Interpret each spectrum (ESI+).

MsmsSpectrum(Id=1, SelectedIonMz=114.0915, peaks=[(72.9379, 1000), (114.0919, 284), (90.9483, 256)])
Best ion formula, uncertain: C6H12NO+. Much of the strong signal is not assigned to this ion. RT = 380 s

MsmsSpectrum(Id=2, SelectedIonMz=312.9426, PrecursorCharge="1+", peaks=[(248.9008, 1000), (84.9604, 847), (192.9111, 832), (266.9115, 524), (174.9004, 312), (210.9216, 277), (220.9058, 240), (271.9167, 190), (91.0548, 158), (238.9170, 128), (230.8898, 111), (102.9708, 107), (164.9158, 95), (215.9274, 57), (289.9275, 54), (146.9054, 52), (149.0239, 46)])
Likely inorganic or metal-containing ion. RT = 380 s

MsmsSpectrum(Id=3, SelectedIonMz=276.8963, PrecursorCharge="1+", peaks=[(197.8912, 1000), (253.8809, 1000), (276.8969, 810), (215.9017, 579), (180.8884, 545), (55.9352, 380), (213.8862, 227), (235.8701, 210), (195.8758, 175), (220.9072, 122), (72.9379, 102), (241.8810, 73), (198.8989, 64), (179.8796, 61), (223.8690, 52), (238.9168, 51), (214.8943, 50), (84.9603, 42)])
Likely inorganic or metal-containing ion. RT = 380 s

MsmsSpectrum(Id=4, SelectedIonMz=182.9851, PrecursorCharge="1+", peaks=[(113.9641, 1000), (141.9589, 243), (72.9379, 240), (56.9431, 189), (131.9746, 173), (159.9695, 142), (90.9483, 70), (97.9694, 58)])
Likely inorganic or metal-containing ion. RT = 381 s

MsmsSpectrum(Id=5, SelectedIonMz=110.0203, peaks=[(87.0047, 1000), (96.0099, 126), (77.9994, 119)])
Probably not a sample metabolite as such: magnesium adduct ion, MgC2H4N3O+. RT = 382 s

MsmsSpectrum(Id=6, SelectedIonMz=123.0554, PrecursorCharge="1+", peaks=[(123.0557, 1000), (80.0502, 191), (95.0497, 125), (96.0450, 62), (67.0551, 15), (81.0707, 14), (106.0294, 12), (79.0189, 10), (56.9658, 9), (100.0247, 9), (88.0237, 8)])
Tentatively Nicotinamide, NC(=O)c1cccnc1 or a related isomer (C6H6N2O, [M+H]+). Likely class: Pyridines and derivatives. RT = 383 s.
Peak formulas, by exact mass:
67.0551 C5H7+ (loss of CN2O)
79.0189 C5H3O+ (loss of CH4N2)
80.0502 C5H6N+ (loss of HNCO)
96.0450 C5H6NO+ (loss of HCN)
106.0294 C6H4NO+ (loss of NH3)
123.0557 precursor
Chance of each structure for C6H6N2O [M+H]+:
Nicotinamide, NC(=O)c1cccnc1 (41%)
other (59%)

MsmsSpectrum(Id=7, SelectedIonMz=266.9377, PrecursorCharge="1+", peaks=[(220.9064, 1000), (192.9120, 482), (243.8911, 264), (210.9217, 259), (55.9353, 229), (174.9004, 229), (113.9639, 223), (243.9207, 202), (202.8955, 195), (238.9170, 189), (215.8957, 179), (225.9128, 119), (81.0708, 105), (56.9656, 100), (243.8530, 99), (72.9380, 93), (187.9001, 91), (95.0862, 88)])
Likely inorganic or metal-containing ion. RT = 383 s

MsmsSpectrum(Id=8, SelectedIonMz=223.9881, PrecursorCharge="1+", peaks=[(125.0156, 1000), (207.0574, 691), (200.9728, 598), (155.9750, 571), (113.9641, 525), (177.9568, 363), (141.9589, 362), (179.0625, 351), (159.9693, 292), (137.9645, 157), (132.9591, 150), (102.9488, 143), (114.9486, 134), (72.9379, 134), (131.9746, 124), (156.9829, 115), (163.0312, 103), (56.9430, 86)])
Likely inorganic or metal-containing ion. A better scan would help confirm this. RT = 384 s

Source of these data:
Mass spectrometer: Q Exactive Plus
Method: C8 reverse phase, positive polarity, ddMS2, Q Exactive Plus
Run type: blank
Project: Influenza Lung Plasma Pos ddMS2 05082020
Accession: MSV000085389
